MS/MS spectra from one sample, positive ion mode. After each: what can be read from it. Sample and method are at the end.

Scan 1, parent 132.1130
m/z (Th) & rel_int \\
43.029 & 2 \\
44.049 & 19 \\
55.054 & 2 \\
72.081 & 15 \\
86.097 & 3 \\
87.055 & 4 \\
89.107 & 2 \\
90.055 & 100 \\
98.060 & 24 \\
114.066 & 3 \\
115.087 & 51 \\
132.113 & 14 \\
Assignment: Ion C5H14N3O+, likely [M+H]+ of C5H13N3O; structure open. Energy setting: 30.

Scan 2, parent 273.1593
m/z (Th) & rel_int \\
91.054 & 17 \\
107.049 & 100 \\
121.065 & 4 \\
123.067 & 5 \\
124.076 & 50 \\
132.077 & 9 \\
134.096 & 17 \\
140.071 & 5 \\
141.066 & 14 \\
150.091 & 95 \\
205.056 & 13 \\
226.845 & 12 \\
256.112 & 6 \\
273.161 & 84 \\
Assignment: Tentatively Oc1ccccc1CNCCNCc1ccccc1O (C16H20N2O2, [M+H]+). Energy setting: 30.
Possible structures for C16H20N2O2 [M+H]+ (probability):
  Oc1ccccc1CNCCNCc1ccccc1O 66%
  none of these 34%

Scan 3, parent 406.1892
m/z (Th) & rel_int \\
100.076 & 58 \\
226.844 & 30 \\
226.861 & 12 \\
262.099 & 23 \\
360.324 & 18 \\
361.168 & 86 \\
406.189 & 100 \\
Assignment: Ion formula probably C21H29ClN3O3+. Energy setting: 30.

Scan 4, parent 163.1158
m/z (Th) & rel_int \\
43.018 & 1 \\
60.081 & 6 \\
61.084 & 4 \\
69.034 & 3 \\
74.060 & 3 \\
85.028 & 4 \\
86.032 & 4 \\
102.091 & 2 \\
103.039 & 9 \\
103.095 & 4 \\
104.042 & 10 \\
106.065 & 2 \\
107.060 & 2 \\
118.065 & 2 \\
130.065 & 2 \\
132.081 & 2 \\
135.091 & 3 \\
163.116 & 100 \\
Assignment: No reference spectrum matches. No confident formula. Mass differences fit C3H9N to 104.042, C2H4O2 to 103.095. Energy setting: 30.

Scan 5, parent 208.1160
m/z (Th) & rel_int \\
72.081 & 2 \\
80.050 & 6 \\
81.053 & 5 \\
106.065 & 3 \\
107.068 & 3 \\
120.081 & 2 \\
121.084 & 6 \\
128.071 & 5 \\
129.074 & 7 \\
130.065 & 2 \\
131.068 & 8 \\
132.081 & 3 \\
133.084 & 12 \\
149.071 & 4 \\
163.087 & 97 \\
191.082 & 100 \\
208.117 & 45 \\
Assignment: Ion C11H15N2O2+, likely [M+H]+ of C11H14N2O2; structure open. The selected precursor is its M+1 isotope peak. Energy setting: 30.

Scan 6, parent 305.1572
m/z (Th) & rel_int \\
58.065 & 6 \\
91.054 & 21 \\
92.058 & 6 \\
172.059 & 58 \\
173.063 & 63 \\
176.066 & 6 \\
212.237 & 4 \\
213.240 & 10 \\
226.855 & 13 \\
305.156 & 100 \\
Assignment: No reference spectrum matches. No confident formula. Small ions: 91.054 C7H7+, 58.065 C3H8N+. Possible markers: 91.054 (benzyl or tropylium). Energy setting: 30.

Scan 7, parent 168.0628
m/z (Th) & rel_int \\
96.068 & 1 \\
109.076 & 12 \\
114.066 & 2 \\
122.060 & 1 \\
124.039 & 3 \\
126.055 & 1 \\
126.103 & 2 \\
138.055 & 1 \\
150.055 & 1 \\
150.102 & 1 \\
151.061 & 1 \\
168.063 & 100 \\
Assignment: Ion formula probably C6H11NNaO3+. Another ion of the same compound would help confirm this. Energy setting: 30.

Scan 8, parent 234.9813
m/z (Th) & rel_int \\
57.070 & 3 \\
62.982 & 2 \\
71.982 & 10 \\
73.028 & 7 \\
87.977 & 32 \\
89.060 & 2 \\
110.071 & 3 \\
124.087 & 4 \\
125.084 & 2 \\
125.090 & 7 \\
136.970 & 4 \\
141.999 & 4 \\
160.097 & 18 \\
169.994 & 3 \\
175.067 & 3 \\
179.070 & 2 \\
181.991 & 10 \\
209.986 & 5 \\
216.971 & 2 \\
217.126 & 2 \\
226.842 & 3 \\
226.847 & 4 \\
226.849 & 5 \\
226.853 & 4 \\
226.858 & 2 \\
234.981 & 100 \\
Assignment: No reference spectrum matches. No confident formula. Energy setting: 30.

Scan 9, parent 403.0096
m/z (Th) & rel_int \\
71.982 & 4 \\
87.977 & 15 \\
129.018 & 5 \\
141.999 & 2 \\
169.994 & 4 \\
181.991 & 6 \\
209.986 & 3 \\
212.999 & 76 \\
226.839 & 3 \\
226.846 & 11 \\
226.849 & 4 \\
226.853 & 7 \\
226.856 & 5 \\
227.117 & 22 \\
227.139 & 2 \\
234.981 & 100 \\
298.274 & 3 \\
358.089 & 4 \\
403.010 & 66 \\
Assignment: Reads as inorganic or metal-containing ion. Energy setting: 30.

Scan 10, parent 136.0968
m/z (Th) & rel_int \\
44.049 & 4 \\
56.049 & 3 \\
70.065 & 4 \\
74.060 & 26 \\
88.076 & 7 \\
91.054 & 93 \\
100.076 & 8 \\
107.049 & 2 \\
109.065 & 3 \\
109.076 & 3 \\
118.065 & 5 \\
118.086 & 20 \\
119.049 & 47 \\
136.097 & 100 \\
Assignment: Ion C5H14NO3+, likely [M+H]+ of C5H13NO3; structure open. Energy setting: 30.

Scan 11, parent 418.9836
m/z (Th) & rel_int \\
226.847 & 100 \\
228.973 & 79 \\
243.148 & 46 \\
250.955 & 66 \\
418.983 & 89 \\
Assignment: Reads as inorganic or metal-containing ion. Energy setting: 30.

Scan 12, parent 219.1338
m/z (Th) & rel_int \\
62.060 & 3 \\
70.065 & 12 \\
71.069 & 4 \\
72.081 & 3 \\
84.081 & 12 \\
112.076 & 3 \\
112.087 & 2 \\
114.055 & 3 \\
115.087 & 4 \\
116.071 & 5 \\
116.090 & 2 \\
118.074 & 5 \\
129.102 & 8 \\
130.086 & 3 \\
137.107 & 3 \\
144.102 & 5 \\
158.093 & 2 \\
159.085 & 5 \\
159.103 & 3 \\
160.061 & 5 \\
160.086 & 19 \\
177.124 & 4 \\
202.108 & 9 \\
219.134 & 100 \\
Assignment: Ion formula probably C9H19N2O4+. Energy setting: 30.
Possible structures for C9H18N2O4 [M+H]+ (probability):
  3-hydroxybutyroyl ornithine, CC(O)CC(=O)NC(CCCN)C(=O)O 21%
  none of these 79%

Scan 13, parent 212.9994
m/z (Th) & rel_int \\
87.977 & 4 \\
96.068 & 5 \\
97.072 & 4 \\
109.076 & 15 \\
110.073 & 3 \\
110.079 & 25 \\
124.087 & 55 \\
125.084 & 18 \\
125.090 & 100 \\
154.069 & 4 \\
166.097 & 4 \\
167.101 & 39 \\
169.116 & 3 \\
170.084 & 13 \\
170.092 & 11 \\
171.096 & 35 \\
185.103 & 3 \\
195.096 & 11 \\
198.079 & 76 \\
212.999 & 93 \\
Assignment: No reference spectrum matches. No confident formula. Energy setting: 30.

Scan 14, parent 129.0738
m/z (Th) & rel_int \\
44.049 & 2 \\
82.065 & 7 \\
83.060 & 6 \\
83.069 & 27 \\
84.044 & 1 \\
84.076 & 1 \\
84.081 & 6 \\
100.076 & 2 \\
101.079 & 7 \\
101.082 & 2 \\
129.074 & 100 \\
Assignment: Composition C6H10NO2+; not identified further. The selected precursor is its M+1 isotope peak. Energy setting: 30.

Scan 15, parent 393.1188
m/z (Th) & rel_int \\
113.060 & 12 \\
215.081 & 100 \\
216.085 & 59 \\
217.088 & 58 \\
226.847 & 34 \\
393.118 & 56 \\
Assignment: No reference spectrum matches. No confident formula. Mass differences fit C6H8O6 to 217.088. Small ions: 113.060 C6H9O2+. Energy setting: 30.

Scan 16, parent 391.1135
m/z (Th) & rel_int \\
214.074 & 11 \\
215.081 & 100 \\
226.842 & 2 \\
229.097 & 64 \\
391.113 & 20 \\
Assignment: Ion C18H19N2O8+, likely [M+H]+ of C18H18N2O8; structure open. Energy setting: 30.

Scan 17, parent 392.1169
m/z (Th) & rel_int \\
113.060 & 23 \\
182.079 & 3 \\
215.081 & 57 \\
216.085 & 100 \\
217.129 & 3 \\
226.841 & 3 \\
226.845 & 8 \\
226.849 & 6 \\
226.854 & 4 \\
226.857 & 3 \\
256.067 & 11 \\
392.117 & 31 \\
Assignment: Ion formula probably C18H19N2O8+. The selected precursor is its M+1 isotope peak. Energy setting: 30.

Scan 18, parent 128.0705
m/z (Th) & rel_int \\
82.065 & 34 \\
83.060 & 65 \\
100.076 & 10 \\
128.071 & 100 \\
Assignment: Composition C6H10NO2+; not identified further. May be an in-source fragment. Energy setting: 30.

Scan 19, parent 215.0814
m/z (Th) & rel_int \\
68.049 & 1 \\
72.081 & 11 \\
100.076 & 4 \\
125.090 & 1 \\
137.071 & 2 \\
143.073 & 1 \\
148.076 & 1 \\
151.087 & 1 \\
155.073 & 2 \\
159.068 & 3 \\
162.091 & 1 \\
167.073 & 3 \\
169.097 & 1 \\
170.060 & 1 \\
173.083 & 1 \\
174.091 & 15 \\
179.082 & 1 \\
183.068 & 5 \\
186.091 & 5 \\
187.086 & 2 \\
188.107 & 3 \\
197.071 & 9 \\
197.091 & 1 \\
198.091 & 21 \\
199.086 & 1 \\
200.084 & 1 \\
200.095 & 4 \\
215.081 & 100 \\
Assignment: Ion C12H11N2O2+, likely [M+H]+ of C12H10N2O2; structure open. Energy setting: 30.
